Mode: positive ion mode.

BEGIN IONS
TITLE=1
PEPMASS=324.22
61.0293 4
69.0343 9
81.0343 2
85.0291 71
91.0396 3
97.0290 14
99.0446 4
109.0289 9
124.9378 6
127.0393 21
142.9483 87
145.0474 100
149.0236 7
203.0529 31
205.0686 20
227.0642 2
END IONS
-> Low-mass fragments fit 109.0289 C6H5O2+, 97.0290 C5H5O2+, 85.0291 C4H5O2+, 69.0343 C4H5O+. No confident formula. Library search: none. Eluted at 4.7 min.

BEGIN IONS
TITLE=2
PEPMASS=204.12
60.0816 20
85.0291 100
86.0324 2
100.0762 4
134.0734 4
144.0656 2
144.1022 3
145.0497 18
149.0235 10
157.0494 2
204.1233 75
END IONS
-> Low-mass fragments fit 60.0816 C3H10N+. No confident formula. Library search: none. Eluted at 4.7 min.

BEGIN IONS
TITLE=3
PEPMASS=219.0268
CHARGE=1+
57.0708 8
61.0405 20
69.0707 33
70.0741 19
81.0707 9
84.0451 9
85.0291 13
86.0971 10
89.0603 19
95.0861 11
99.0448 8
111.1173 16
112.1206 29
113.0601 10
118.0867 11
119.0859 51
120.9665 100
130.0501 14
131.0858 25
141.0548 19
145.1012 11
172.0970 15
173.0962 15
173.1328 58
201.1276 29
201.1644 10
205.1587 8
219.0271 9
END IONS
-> Low-mass fragments fit 130.0501 C5H8NO3+, 99.0448 C5H7O2+, 85.0291 C4H5O2+, 84.0451 C4H6NO+. No confident formula. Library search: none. Eluted at 4.7 min.

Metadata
Species: Aspergillus aculeatus
Acquired on: Q Exactive
Study design: Fungal artificial chromosome mass spectrometry (FAC-MS) study in which Aspergillus species extracts are used to detect metabolites from heterologously expressed biosynthetic gene clusters. Runs cover A. aculeatus, A. terreus and A. wentii, four each.
Data set: FAC-MS A terreus
